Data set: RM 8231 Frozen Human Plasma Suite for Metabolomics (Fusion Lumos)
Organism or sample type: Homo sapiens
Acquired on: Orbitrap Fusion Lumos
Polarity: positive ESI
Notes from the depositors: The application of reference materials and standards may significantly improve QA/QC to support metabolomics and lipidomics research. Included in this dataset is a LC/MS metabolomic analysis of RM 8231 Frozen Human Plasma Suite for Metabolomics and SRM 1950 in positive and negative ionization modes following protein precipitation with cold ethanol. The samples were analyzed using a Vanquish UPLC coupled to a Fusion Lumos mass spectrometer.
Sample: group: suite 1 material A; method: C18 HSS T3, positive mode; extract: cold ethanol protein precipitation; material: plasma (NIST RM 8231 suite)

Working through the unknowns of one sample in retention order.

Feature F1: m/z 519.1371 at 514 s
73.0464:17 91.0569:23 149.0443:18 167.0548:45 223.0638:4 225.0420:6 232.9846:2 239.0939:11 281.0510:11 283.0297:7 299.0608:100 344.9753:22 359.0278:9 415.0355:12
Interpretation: Fragments with one fitting formula: 167.0548 C6H7N4O2+, 149.0443 C6H5N4O+.

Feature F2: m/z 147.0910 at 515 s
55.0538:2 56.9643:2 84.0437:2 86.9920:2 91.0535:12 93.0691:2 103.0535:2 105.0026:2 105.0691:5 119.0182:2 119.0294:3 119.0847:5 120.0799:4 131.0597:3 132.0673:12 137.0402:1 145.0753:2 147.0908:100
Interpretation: Tentatively Dimethylbenzimidazole, Cc1cc2nc[nH]c2cc1C (C9H10N2, [M+H]+).
Annotated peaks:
- 55.0538 = C4H7+ (loss of C5H4N2)
- 91.0535 = C7H7+ (loss of C2H4N2)
- 93.0691 = C7H9+ (loss of C2H2N2)
- 103.0535 = C8H7+ (loss of CH4N2)
- 105.0691 = C8H9+ (loss of CH2N2)
- 120.0799 = C8H10N+ (loss of HCN)
- 131.0597 = C8H7N2+ (loss of CH4)
- 132.0673 = C8H8N2+•
- 147.0908 = C9H11N2+ (precursor)
Ranked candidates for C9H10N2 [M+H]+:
- Dimethylbenzimidazole, Cc1cc2nc[nH]c2cc1C, p=59%
- 5-methyl-1,5-dihydrocyclohepta[d]imidazole, CC1C=CC=c2[nH]cnc2=C1, p=5%
- something else, p=36%

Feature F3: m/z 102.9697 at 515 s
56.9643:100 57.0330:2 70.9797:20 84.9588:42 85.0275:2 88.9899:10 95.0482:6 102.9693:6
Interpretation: Probably not a sample metabolite as such: calcium adduct ion, CaCH3O3+.

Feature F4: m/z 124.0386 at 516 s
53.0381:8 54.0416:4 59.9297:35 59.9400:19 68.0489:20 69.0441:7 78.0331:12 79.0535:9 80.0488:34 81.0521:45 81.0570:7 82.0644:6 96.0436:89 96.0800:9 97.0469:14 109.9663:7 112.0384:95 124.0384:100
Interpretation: Ion C6H6NO2+, likely [M+H]+ of C6H5NO2; structure open.
Annotated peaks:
- 53.0381 = C4H5+ (loss of C2HNO2)
- 68.0489 = C4H6N+ (loss of C2O2)
- 78.0331 = C5H4N+ (loss of CH2O2)
- 80.0488 = C5H6N+ (loss of CO2)
- 96.0436 = C5H6NO+ (loss of CO)
- 124.0384 = C6H6NO2+ (precursor)

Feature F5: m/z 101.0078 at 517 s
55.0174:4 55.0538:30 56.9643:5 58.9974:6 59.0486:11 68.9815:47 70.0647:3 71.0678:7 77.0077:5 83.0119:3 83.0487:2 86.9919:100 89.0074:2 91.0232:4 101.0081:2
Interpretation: Probably not a sample metabolite as such: magnesium adduct ion, MgC2H5O3+.

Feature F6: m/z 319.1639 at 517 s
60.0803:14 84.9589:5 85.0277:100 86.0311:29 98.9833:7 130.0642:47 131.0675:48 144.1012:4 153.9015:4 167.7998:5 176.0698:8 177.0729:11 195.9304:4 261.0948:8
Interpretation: [M+H]+ of C17H22N2O4, probably C[N+](C)(C)CC(CC(=O)[O-])OC(=O)Cc1c[nH]c2ccccc12.
Annotated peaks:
- 60.0803 = C3H10N+ protonated trimethylamine
- 85.0277 = C4H5O2+ acylcarnitine marker
- 130.0642 = C9H8N+ indolylmethyl (quinolinium)
- 144.1012 = C7H14NO2+
- 176.0698 = C10H10NO2+
Ranked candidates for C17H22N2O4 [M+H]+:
- C[N+](C)(C)CC(CC(=O)[O-])OC(=O)Cc1c[nH]c2ccccc12, p=70%
- something else, p=30%

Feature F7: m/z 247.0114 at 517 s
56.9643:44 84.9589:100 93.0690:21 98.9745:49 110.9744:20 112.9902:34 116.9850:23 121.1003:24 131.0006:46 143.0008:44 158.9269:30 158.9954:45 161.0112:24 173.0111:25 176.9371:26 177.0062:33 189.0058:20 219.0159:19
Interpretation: Probably not a sample metabolite as such: calcium adduct ion, CaC7H11O7+.

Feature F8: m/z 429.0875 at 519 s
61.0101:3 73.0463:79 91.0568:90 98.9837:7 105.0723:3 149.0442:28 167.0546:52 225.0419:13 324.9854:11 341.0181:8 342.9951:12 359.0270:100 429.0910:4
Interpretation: Reads as siloxane background ion.

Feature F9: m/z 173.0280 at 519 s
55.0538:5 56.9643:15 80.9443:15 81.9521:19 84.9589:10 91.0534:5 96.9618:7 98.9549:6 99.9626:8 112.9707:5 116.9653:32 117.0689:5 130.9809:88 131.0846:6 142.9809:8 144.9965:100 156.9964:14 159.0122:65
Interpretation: Reads as inorganic or metal-containing ion. A better scan would help confirm this.

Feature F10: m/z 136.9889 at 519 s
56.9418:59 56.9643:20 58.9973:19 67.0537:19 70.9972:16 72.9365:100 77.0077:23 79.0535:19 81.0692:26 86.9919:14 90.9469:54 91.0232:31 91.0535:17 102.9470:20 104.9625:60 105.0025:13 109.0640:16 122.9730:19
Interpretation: Probably not a sample metabolite as such: iron adduct ion, FeC2H9O3+.

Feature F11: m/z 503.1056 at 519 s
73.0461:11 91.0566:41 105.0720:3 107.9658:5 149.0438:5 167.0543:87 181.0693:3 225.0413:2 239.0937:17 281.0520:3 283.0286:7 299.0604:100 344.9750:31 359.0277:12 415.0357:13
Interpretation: Reads as siloxane background ion.

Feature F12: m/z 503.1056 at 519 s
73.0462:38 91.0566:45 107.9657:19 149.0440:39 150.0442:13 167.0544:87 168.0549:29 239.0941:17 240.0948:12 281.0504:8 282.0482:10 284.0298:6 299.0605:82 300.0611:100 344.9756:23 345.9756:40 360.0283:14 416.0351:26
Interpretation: Reads as siloxane background ion.

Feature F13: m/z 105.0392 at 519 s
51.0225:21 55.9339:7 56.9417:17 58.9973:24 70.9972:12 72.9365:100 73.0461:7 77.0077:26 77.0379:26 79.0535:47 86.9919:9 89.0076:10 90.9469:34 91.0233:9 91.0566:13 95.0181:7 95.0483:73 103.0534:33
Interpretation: Neutral losses: C2H4 to 77.0077, C2H6O to 58.9973.

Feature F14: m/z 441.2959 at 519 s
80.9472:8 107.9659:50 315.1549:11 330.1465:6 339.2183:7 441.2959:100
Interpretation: Best ion formula, uncertain: C26H42NaO4+.

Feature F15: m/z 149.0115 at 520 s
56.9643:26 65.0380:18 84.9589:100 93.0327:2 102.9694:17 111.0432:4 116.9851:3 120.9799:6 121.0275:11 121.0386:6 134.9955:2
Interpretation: Probably not a sample metabolite as such: calcium adduct ion, CaC3H9O4+. A better scan would help confirm this.

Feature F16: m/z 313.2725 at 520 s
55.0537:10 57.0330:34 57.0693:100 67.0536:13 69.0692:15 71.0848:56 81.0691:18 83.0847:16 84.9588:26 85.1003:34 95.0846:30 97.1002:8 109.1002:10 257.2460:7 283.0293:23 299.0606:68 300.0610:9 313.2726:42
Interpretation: A weak lead: MG 16:0, C19H38O4, [M+H-H2O]+.
Annotated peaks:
- 55.0537 = C4H7+
- 57.0330 = C3H5O+
- 57.0693 = C4H9+
- 67.0536 = C5H7+
- 69.0692 = C5H9+
- 71.0848 = C5H11+
- 81.0691 = C6H9+
- 83.0847 = C6H11+
- 85.1003 = C6H13+
- 95.0846 = C7H11+
- 97.1002 = C7H13+
- 109.1002 = C8H13+
- 257.2460 = C16H33O2+ (loss of C3H4O)
- 313.2726 = C19H37O3+ (precursor)

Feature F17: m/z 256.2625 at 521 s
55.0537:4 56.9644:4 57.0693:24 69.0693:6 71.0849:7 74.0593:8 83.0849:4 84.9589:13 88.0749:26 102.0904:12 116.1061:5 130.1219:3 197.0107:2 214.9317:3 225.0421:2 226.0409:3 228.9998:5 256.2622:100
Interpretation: Likely Palmitamide, CCCCCCCCCCCCCCCC(N)=O or a close isomer (C16H33NO, [M+H]+). Likely class: Fatty Acyls.
Annotated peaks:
- 55.0537 = C4H7+
- 57.0693 = C4H9+
- 69.0693 = C5H9+
- 71.0849 = C5H11+
- 74.0593 = C3H8NO+
- 83.0849 = C6H11+
- 88.0749 = C4H10NO+
- 102.0904 = C5H12NO+
- 116.1061 = C6H14NO+
- 130.1219 = C7H16NO+
- 256.2622 = C16H34NO+ (precursor)
Ranked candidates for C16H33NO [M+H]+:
- Palmitamide, CCCCCCCCCCCCCCCC(N)=O, p=44%
- something else, p=56%

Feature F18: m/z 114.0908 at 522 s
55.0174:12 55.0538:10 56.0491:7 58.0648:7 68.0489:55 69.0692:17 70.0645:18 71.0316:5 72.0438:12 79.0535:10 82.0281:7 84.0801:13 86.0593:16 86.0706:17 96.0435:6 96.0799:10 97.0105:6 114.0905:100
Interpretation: Ion C6H12NO+, likely [M+H]+ of C6H11NO; structure open.
Annotated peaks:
- 55.0174 = C3H3O+ (loss of C3H9N)
- 55.0538 = C4H7+ (loss of C2H5NO)
- 56.0491 = C3H6N+ (loss of C3H6O)
- 58.0648 = C3H8N+ (loss of C3H4O)
- 68.0489 = C4H6N+ (loss of C2H6O)
- 69.0692 = C5H9+ (loss of CH3NO)
- 70.0645 = C4H8N+ (loss of C2H4O)
- 72.0438 = C3H6NO+ (loss of C3H6)
- 79.0535 = C6H7+ (loss of H2O + NH3)
- 84.0801 = C5H10N+ (loss of CH2O)
- 86.0593 = C4H8NO+ (loss of C2H4)
- 96.0799 = C6H10N+ (loss of H2O)
- 114.0905 = C6H12NO+ (precursor)
Ranked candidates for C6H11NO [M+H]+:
- Caprolactam, OC1=NCCCCC1, p=33%
- 2-imino-4-methylpentanal, CC(C)CC(=N)C=O, p=5%
- 2-iminohexanal, CCCCC(=N)C=O, p=5%
- something else, p=57%

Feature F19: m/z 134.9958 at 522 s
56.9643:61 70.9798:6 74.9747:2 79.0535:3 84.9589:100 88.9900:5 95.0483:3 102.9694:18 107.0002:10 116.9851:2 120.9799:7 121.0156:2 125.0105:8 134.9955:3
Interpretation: Probably not a sample metabolite as such: calcium adduct ion, CaC2H7O4+.

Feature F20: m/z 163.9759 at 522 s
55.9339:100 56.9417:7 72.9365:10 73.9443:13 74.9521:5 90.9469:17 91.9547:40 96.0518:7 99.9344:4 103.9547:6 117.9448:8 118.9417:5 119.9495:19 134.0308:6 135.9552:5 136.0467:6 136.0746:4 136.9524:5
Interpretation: Reads as inorganic or metal-containing ion.

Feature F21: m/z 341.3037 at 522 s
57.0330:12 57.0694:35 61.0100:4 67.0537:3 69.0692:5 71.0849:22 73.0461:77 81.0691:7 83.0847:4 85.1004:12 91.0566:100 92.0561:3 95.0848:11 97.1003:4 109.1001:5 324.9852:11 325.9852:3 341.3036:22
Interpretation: Ion formula C21H41O3+; adduct and structure open. A better scan would help confirm this. Much of the strong signal is not assigned to this ion.

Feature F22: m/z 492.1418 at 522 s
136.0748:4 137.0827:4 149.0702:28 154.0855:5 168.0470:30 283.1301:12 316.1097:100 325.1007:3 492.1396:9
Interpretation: Best ion formula, uncertain: C22H26N3O8S+.
Annotated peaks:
- 136.0748 = C8H10NO+
- 149.0702 = C8H9N2O+
- 154.0855 = C8H12NO2+
- 168.0470 = C8H10NOS+
- 316.1097 = C16H18N3O2S+
- 492.1396 = C22H26N3O8S+ (precursor)
Ranked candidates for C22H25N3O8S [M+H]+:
- COc1ccc2nc(SCc3ncc(C)c(OC4OC(C(=O)O)C(O)C(O)C4O)c3C)[nH]c2c1 (in silico), p=10%
- something else, p=90%

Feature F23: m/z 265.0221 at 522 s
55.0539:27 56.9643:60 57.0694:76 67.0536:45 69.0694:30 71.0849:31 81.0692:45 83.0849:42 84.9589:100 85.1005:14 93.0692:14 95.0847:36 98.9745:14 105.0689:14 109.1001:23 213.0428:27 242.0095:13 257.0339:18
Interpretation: Probably not a sample metabolite as such: calcium adduct ion, CaC7H13O8+. A better scan would help confirm this.

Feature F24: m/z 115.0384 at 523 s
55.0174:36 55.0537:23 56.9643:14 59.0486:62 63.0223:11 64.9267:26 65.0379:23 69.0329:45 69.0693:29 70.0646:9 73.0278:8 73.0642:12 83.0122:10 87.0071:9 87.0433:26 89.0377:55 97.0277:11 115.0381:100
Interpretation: Neutral losses: H2O to 97.0277, CO to 87.0433, CH2O2 to 69.0329, C2H4O2 to 55.0174. Fragments with one fitting formula: 97.0277 C5H5O2+, 87.0433 C4H7O2+, 87.0071 C3H3O3+, 83.0122 C4H3O2+, 73.0278 C3H5O2+, 69.0329 C4H5O+, 65.0379 C5H5+, 63.0223 C5H3+, 59.0486 C3H7O+, 55.0537 C4H7+, 55.0174 C3H3O+.

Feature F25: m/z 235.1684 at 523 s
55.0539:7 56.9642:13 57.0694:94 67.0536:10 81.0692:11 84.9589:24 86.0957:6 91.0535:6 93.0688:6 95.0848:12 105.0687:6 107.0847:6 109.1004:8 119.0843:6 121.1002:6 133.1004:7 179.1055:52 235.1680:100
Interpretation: Tentatively 3,5-Ditert-butyl-4-hydroxybenzaldehyde, CC(C)(C)c1cc(C=O)cc(C(C)(C)C)c1O or a related isomer (C15H22O2, [M+H]+).
Annotated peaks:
- 55.0539 = C4H7+
- 57.0694 = C4H9+
- 67.0536 = C5H7+
- 81.0692 = C6H9+
- 91.0535 = C7H7+
- 93.0688 = C7H9+
- 95.0848 = C7H11+
- 105.0687 = C8H9+
- 107.0847 = C8H11+
- 109.1004 = C8H13+
- 119.0843 = C9H11+
- 121.1002 = C9H13+
- 133.1004 = C10H13+
- 179.1055 = C11H15O2+ (loss of C4H8)
- 235.1680 = C15H23O2+ (precursor)
Ranked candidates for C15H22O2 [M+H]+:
- 3,5-Ditert-butyl-4-hydroxybenzaldehyde, CC(C)(C)c1cc(C=O)cc(C(C)(C)C)c1O, p=36%
- 3,5-Di-tert-butylsalicylaldehyde, CC(C)(C)c1cc(C=O)c(O)c(C(C)(C)C)c1, p=12%
- something else, p=52%
